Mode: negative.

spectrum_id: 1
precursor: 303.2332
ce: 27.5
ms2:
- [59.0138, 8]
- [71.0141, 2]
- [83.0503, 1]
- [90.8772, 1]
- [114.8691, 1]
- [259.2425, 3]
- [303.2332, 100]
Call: Likely formula C20H32O2 ([M-H]-, ion C20H31O2-). Class: Fatty Acyls. (p = 0.91).
Assigned peaks: 303.2332 = precursor; 259.2425 = C19H31- loss of CO2; 83.0503 = C5H7O-; 71.0141 = C3H3O2-; 59.0138 = C2H3O2-

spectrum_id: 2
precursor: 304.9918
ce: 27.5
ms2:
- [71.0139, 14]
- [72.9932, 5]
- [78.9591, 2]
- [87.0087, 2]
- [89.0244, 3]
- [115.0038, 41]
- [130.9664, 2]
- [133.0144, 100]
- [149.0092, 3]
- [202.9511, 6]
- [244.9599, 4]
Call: By mass alone: 115.0038 C4H3O4-, 72.9932 C2HO3-, 71.0139 C3H3O2-.

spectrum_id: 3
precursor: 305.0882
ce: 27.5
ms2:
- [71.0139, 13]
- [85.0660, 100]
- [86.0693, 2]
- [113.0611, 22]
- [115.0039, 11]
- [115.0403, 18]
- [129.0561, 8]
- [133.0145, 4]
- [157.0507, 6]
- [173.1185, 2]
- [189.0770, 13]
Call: Best ion formula, uncertain: C12H17O9-. (p = 0.70).
Assigned peaks: 189.0770 = C8H13O5-; 157.0507 = C7H9O4-; 133.0145 = C4H5O5-; 129.0561 = C6H9O3-; 115.0403 = C5H7O3-; 115.0039 = C4H3O4-; 113.0611 = C6H9O2-; 85.0660 = C5H9O-; 71.0139 = C3H3O2-

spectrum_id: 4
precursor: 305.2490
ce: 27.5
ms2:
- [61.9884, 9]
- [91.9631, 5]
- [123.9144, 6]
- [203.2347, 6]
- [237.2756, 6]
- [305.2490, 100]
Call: Best ion formula, uncertain: C20H33O2-.

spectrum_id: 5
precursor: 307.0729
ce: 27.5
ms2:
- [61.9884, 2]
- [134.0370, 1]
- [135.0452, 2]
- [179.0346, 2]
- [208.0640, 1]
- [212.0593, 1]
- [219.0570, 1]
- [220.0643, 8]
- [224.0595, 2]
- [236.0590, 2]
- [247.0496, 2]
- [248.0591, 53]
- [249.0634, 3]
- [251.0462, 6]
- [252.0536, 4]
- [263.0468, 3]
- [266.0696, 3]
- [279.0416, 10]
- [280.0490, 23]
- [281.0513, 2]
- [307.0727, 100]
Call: Likely formula C17H12N2O4 ([M-H]-, ion C17H11N2O4-). (p = 0.88).
Ranked candidates for C17H12N2O4 [M-H]-: COC(=O)c1cc2c(c3c1[nH]c1ccccc13)C(=O)N(C)C2=O (0.14); other (0.86)
Assigned peaks: 307.0727 = precursor; 280.0490 = C15H8N2O4-•; 248.0591 = C15H8N2O2-•; 220.0643 = C14H8N2O-•

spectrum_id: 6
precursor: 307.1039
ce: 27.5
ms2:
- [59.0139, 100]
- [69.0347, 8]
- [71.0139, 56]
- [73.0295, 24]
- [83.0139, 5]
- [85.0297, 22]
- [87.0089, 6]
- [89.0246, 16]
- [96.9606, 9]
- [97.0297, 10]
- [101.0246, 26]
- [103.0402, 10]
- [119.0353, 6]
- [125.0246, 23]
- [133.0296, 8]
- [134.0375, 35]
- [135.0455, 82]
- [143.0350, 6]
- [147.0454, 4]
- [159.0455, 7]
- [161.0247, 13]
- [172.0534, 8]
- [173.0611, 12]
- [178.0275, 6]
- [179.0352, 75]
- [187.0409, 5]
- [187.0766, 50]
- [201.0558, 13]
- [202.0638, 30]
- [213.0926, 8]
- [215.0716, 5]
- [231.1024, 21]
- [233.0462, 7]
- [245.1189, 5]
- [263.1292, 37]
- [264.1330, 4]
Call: Formula candidates: C12H19O9- (72% of fragment height); C13H15N4O5- (92% of fragment height). Assuming C12H19O9-: assigned ions: 187.0409 C11H7O3-, 179.0352 C9H7O4-, 173.0611 C11H9O2-, 161.0247 C9H5O3-, 159.0455 C10H7O2-, 147.0454 C9H7O2-, 143.0350 C6H7O4-, 135.0455 C8H7O2-, 133.0296 C8H5O2-, 125.0246 C6H5O3-, 119.0353 C4H7O4-, 103.0402 C4H7O3-, 101.0246 C4H5O3-, 97.0297 C5H5O2-, 89.0246 C3H5O3-, 87.0089 C3H3O3-, 85.0297 C4H5O2-, 83.0139 C4H3O2-, 73.0295 C3H5O2-, 71.0139 C3H3O2-, 69.0347 C4H5O-, 59.0139 C2H3O2-.

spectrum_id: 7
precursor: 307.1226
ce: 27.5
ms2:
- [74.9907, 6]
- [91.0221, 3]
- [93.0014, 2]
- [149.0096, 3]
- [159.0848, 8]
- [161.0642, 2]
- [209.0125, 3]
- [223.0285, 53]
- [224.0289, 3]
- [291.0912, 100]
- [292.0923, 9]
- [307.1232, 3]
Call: Formula candidates: C13H23O6S- (84% of fragment height). Top candidate: [M-H]- of C13H24O6S. Assuming C13H23O6S-: assigned ions: 291.0912 C12H19O6S-, 223.0285 C7H11O6S-, 159.0848 C8H15OS-, 74.9907 C2H3OS-.

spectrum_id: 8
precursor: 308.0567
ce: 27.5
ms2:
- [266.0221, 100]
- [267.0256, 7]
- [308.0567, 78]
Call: Formula candidates: C17H10NO5- (70% of fragment height). Top candidate: [M-H]- of C17H11NO5.

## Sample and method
Source given for the study: Clematis chinensis
Acquired on: Q Exactive
Project: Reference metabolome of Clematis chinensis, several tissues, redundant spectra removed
